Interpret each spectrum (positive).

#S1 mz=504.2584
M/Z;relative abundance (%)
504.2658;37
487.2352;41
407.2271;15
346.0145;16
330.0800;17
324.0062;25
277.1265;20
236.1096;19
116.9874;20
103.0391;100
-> Mass differences fit NH3 to 487.2352. Low-mass fragments fit 103.0391 C4H7O3+. No confident formula. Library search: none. RT = 598 s

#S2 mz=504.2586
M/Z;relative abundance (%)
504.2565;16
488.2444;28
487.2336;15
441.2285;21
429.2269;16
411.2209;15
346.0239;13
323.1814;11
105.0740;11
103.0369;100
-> Mass differences fit NH3 to 487.2336, C2H5NO2 to 429.2269. No confident formula. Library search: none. RT = 516 s

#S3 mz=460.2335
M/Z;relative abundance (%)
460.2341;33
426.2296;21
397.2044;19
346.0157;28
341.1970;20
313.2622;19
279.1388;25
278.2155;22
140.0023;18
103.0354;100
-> No confident formula. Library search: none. RT = 623 s

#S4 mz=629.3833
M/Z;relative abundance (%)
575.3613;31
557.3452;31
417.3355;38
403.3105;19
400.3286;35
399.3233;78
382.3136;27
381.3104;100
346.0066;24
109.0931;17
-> Likely formula C33H56O11 ([M+H]+, ion C33H57O11+). RT = 484 s

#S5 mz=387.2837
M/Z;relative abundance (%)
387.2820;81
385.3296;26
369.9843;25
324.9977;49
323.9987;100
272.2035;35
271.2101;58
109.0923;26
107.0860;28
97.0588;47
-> Low-mass fragments fit 107.0860 C8H11+. No confident formula. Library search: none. RT = 514 s

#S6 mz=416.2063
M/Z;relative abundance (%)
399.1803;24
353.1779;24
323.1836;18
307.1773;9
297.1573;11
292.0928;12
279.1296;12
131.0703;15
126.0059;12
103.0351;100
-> Mass differences fit NH3 to 399.1803. Low-mass fragments fit 131.0703 C6H11O3+. No confident formula. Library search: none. RT = 489 s

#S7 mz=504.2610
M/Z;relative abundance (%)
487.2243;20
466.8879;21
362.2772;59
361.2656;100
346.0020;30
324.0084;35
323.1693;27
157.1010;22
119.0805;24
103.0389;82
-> Low-mass fragments fit 157.1010 C12H13+, 119.0805 C4H11N2O2+, 103.0389 C4H7O3+. No confident formula. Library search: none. RT = 552 s

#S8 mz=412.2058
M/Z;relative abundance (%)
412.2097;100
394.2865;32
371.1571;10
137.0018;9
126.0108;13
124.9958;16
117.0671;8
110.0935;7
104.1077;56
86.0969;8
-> Low-mass fragments fit 104.1077 C5H14NO+, 86.0969 C5H12N+. No confident formula. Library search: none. RT = 607 s

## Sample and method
Organism: Homo sapiens
Acquired on: micrOTOF-Q II
Study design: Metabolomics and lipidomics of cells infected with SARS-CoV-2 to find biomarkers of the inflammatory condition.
Method: HPLC-MS, micrOTOF-Q II
Dataset: Study on the metabolomics and lipidomics approach of cells infected by SARS-CoV-2 virus (Brazil)
